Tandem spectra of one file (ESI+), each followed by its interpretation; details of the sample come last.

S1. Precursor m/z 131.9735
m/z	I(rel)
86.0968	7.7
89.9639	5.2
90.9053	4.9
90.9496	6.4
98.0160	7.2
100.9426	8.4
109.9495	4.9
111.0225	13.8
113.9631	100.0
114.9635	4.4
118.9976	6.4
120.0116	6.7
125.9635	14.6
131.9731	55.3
Likely inorganic or metal-containing ion. Confidence 0.80. It comes off at 14.9 min.

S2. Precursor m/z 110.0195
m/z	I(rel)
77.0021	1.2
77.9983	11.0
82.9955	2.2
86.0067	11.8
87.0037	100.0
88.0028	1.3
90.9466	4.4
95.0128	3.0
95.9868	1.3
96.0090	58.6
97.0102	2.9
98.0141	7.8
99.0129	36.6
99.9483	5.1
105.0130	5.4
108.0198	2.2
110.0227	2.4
Reads as magnesium adduct ion (MgC2H7O2Na+). A better scan would help confirm this. Confidence 0.79. It comes off at 14.9 min.

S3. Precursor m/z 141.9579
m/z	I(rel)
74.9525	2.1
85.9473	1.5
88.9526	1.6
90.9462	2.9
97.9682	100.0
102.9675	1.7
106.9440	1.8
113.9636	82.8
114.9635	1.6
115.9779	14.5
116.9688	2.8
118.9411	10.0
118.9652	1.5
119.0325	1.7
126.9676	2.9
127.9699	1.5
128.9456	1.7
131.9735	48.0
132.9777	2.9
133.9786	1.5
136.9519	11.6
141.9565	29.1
Likely inorganic or metal-containing ion. Confidence 0.80. It comes off at 14.9 min.

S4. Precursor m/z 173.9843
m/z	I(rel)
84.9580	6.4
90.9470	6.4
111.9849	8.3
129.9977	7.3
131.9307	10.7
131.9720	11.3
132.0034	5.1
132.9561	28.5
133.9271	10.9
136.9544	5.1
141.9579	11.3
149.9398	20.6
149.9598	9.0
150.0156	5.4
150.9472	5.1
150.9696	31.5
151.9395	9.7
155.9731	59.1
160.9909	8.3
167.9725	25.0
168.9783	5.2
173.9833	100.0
Likely inorganic or metal-containing ion. Confidence 0.80. It comes off at 14.9 min.

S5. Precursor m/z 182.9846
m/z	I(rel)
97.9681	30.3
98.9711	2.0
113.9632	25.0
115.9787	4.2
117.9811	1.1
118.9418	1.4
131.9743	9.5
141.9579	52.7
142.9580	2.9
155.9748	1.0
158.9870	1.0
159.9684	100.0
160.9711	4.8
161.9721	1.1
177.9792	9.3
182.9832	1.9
Likely inorganic or metal-containing ion. Confidence 0.80. It comes off at 14.9 min.

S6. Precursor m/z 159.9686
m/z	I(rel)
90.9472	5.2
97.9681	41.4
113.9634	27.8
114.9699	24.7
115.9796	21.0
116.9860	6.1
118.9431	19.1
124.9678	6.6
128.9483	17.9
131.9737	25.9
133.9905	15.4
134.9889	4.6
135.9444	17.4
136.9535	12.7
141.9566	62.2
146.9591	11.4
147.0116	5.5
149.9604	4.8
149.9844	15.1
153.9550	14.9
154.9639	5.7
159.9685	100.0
Likely inorganic or metal-containing ion. Confidence 0.80. It comes off at 14.9 min.

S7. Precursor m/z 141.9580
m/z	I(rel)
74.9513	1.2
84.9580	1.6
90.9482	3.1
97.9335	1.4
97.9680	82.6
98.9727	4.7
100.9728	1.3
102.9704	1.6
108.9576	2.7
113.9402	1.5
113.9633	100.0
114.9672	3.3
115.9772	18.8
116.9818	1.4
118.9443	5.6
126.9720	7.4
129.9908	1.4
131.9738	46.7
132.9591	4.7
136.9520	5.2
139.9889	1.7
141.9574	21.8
Likely inorganic or metal-containing ion. Confidence 0.80. It comes off at 14.9 min.

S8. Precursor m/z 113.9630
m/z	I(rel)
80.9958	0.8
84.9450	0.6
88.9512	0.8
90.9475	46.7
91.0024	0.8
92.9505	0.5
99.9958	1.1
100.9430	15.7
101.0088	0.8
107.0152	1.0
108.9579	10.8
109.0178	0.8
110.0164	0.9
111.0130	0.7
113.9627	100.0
Likely inorganic or metal-containing ion. Confidence 0.80. It comes off at 14.9 min.

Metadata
Sample origin: Mus musculus
Acquired on: Bruker impact HD (Q-TOF)
Preparation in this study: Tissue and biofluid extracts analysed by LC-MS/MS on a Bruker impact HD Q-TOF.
Time: embryonic day 17.5
Title: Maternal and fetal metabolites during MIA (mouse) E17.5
Keywords: Microbiome, pregnancy, fetomaternal
MassIVE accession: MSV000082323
